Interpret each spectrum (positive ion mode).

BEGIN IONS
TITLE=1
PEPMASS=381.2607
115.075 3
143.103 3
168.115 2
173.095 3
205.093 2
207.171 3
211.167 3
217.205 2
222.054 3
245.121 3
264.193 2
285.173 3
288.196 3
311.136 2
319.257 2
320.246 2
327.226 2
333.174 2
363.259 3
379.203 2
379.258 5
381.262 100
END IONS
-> Ion formula probably C22H37O5+. This scan alone may not settle the call. Retention 307 s.

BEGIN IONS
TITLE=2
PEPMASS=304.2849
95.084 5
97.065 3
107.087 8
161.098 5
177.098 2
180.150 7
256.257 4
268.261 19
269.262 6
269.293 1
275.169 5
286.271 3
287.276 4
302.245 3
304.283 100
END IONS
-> Ion formula probably C17H38NO3+. Retention 307 s.
Peak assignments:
- 304.283: C17H38NO3+ (precursor)
- 286.271: C17H36NO2+
- 268.261: C17H34NO+
- 107.087: C8H11+
- 97.065: C6H9O+
- 95.084: C7H11+

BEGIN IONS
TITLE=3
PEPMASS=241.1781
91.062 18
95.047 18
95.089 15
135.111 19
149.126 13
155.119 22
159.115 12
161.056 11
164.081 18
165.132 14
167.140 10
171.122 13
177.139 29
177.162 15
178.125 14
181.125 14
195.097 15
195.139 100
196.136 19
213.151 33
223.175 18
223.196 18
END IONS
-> Composition C14H25O3+; not identified further. This scan alone may not settle the call. Some main peaks are unassigned, so the spectrum may be mixed. Retention 308 s.

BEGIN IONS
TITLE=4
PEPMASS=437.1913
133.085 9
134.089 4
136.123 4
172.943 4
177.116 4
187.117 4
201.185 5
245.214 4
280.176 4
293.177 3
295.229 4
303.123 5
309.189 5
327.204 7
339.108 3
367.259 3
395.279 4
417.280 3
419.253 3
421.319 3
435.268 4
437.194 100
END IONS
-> Ion formula probably C24H30NaO6+. This scan alone may not settle the call. Retention 313 s.

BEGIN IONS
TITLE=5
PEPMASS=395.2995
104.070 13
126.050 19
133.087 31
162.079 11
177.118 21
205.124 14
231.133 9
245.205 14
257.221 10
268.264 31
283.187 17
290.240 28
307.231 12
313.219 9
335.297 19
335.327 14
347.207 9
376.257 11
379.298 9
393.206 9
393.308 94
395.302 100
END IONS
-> Composition C20H43O7+; not identified further. This scan alone may not settle the call. Some main peaks are unassigned, so the spectrum may be mixed. Retention 313 s.

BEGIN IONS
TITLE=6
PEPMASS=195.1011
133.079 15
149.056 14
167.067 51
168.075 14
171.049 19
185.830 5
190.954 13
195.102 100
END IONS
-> Composition C11H15O3+; not identified further. Retention 313 s.

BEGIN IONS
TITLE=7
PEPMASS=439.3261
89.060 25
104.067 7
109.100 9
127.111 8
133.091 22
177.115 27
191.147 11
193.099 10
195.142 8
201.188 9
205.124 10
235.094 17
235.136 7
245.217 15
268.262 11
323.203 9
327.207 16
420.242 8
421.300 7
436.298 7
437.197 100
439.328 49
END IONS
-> Composition C22H47O8+; not identified further. This scan alone may not settle the call. Retention 314 s.

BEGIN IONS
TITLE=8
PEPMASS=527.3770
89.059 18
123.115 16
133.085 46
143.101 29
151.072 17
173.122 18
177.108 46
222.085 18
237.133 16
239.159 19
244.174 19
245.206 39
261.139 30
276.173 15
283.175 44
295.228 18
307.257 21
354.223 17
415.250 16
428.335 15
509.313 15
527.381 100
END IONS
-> Fragments with one fitting formula: 89.059 C4H9O2+. No formula scored well. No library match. Retention 315 s.

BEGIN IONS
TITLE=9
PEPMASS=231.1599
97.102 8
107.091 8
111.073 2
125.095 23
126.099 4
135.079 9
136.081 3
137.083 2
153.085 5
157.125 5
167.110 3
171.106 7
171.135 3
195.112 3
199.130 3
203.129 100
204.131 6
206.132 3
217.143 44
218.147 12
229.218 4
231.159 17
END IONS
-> Ion formula probably C12H23O4+. This scan alone may not settle the call. Retention 317 s.
Possible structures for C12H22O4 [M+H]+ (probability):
- 13% 9-O-ethyl 1-O-methyl nonanedioate, CCOC(=O)CCCCCCCC(=O)OC
- 4% ethyl 5-acetyloxyoctanoate, CCCC(CCCC(=O)OCC)OC(C)=O
- 83% none of these
Peak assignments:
- 231.159: C12H23O4+ (precursor)
- 217.143: C11H21O4+
- 203.129: C10H19O4+
- 125.095: C8H13O+
- 97.102: C7H13+

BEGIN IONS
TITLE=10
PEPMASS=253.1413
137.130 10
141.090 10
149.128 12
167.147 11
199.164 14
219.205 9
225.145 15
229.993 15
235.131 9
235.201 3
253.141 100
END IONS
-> Composition C12H22NaO4+; not identified further. This scan alone may not settle the call. Retention 317 s.

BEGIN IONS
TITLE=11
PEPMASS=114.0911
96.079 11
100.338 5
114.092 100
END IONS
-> Composition C6H12NO+; not identified further. This ion alone may not settle the call. Retention 318 s.
Peak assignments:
- 114.092: C6H12NO+ (precursor)
- 96.079: C6H10N+

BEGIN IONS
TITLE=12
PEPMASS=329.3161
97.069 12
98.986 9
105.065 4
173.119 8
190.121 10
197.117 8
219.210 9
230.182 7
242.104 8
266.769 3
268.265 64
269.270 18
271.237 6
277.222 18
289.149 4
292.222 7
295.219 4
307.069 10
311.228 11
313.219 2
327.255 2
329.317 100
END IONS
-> Composition C19H41N2O2+; not identified further. This scan alone may not settle the call. Retention 323 s.

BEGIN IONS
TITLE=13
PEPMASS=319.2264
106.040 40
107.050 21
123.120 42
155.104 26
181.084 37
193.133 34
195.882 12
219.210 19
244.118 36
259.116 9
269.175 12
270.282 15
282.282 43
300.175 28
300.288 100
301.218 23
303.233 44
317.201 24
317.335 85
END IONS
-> Ion formula probably C20H31O3+. Retention 323 s.

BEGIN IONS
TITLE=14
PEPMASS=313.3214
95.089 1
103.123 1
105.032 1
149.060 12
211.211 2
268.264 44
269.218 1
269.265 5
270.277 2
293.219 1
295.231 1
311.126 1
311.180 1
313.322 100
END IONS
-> Ion C19H41N2O+, likely [M+H]+ of C19H40N2O; structure open. This scan alone may not settle the call. Retention 323 s.
Possible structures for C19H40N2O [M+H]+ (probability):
- 11% N-[3-(dimethylamino)propyl]tetradecanamide, CCCCCCCCCCCCCC(=O)NCCCN(C)C
- 89% none of these
Peak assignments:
- 313.322: C19H41N2O+ (precursor)
- 268.264: C17H34NO+

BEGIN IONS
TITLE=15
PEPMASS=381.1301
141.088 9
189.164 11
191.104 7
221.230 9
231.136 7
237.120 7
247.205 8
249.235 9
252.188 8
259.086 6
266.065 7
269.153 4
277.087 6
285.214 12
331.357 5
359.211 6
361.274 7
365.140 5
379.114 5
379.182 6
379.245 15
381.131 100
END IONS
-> Ion formula probably C20H22NaO6+. Retention 329 s.

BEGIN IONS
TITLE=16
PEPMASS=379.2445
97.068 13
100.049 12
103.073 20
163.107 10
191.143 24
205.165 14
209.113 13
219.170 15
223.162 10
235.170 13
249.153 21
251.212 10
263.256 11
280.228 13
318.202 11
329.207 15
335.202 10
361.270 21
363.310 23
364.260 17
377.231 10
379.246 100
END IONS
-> Ion formula probably C20H36NaO5+. This ion alone may not settle the call. Retention 331 s.

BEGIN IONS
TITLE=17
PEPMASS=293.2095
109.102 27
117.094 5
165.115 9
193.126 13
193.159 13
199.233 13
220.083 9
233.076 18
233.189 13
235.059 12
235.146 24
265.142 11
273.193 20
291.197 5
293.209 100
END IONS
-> Ion formula probably C18H29O3+. This scan alone may not settle the call. Retention 331 s.

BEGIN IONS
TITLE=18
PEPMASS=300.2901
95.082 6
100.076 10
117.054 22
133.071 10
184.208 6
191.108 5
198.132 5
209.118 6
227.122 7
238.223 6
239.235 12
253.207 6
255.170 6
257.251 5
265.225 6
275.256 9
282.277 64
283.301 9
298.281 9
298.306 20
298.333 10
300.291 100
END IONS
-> Ion C18H38NO2+, likely [M+H]+ of C18H37NO2; structure open. Retention 332 s.

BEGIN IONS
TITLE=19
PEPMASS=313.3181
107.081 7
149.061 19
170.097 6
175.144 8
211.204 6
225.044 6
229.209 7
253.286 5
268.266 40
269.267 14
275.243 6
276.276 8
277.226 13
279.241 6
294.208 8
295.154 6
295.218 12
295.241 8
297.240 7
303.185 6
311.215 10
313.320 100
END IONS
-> Ion formula probably C19H41N2O+. This scan alone may not settle the call. Retention 332 s.

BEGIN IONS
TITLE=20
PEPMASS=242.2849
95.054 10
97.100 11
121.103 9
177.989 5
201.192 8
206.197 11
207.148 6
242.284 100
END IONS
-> Ion formula probably C16H36N+. Retention 332 s.

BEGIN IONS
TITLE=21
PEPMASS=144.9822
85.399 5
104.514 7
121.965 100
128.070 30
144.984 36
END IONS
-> Ion formula probably C5H2N2NaS+. This scan alone may not settle the call. Some main peaks are unassigned, so the spectrum may be mixed. Retention 336 s.

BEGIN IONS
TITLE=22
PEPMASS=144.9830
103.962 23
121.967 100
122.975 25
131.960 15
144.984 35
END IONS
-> Reads as chromium adduct ion (CrC2H7NO3+). Retention 338 s.

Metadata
Organism: Homo sapiens
MS platform: maXis
Preparation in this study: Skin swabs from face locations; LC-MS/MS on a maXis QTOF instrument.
This injection: material: facial skin swab; time: day 14, 24 hours after use; treatment: Colgate facial cleanser
Title: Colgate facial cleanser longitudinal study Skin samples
